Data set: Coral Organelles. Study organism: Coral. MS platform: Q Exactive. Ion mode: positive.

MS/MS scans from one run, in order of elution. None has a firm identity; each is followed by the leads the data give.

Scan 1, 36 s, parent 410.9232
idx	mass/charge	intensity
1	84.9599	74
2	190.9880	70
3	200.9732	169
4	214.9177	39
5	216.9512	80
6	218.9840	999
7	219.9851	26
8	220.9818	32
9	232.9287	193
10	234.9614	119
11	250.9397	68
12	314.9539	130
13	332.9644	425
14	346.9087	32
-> Reads as inorganic or metal-containing ion.

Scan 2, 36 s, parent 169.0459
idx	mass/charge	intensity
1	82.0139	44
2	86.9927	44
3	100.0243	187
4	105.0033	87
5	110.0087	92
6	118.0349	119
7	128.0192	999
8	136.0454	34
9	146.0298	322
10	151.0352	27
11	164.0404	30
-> Probably not a sample metabolite as such: magnesium adduct ion, MgC5H9N2O3+.

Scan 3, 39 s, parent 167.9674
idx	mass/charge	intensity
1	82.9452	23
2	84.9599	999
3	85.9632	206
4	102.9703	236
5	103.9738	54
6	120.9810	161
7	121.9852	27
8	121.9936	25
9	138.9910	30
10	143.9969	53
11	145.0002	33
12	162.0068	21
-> Reads as inorganic or metal-containing ion.

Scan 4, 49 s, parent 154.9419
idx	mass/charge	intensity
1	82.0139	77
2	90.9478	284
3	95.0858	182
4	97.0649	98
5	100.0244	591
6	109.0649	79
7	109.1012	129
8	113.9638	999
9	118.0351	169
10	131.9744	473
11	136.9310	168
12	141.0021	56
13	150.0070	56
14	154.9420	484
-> Mass differences fit H2O to 136.9310. Formula: undetermined. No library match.

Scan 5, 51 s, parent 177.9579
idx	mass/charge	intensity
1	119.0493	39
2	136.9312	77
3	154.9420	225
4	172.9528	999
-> Reads as inorganic or metal-containing ion.

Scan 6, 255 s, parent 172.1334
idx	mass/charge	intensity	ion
1	81.0701	52	C6H9+ (C3H9NO2 lost)
2	83.0857	50	C6H11+ (C3H7NO2 lost)
3	91.0544	35
4	95.0856	74	C7H11+ (C2H7NO2 lost)
5	107.9507	28
6	109.1013	999	C8H13+ (CH5NO2 lost)
7	111.0807	44	C7H11O+ (C2H7NO lost)
8	119.0856	66	C9H11+ (2 H2O + NH3 lost)
9	125.9611	52
10	130.9665	69
11	137.0962	54	C9H13O+ (H2O + NH3 lost)
12	148.9772	187
13	155.1067	117	C9H15O2+ (NH3 lost)
14	172.1334	34	C9H18NO2+ precursor
-> Ion C9H18NO2+, likely [M+NH4]+ of C9H14O2; structure open.

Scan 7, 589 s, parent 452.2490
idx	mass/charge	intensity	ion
1	81.0701	64	C6H9+
2	83.0856	64	C6H11+
3	95.0854	69	C7H11+
4	97.0647	144	C6H9O+
5	99.0441	212	C5H7O2+
6	101.0598	53	C5H9O2+
7	111.0805	68	C7H11O+
8	113.0596	121	C6H9O2+
9	121.1010	64	C9H13+
10	123.0802	54
11	135.1169	66	C10H15+
12	237.2213	48	C16H29O+
13	280.2634	81
14	311.2580	999	C19H35O3+ (CH3NO7 lost)
-> Ion C20H38NO10+, likely [M+NH4]+ of C20H34O10; structure open. A better scan would help confirm this.

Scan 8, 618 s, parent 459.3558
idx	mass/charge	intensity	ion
1	113.0600	53	C6H9O2+
2	123.0416	470
3	137.0573	136
4	179.0685	61
5	181.0843	63	C8H14NaO3+
6	193.0843	57	C9H14NaO3+
7	197.0787	148
8	211.0951	66
9	235.1322	47	C14H19O3+
10	237.1105	129
11	251.1259	65
12	269.1361	50
13	311.1486	65
14	459.3573	999	C26H48N2NaO3+ precursor
-> Best ion formula, uncertain: C26H48N2NaO3+. This ion alone may not settle the call.

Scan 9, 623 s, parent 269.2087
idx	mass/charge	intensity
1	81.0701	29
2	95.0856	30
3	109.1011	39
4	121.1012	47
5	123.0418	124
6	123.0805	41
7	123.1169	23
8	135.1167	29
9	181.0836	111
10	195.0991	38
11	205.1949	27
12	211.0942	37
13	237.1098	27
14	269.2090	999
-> Formula: undetermined. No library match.

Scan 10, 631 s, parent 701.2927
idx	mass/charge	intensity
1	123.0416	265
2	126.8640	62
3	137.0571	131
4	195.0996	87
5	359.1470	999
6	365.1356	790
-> Ranked ion formulas (unconfirmed): C38H44F3O9+ 0.66; C38H46NaO11+ 0.32. The first would be C38H43F3O9 as [M+H]+. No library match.

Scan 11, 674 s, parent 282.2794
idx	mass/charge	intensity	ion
1	81.0701	259	C6H9+
2	83.0857	429	C6H11+ (C12H25NO lost)
3	95.0856	289	C7H11+ (C11H25NO lost)
4	97.1012	487	C7H13+ (C11H23NO lost)
5	100.0758	161	C5H10NO+ (C13H26 lost)
6	109.1013	189	C8H13+ (C10H23NO lost)
7	111.1169	228	C8H15+ (C10H21NO lost)
8	114.0914	177	C6H12NO+ (C12H24 lost)
9	121.1012	228	C9H13+ (C9H23NO lost)
10	135.1168	264	C10H15+ (C8H21NO lost)
11	149.1326	207	C11H17+ (C7H19NO lost)
12	247.2422	383	C18H31+ (H2O + NH3 lost)
13	265.2528	333	C18H33O+ (NH3 lost)
14	282.2792	999	C18H36NO+ precursor
-> Tentatively the lipid FA 18:1 amide (C18H35NO, [M+H]+).

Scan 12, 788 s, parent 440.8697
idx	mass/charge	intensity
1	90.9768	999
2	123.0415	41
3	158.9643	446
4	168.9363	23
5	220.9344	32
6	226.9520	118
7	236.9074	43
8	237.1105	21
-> Reads as inorganic or metal-containing ion.
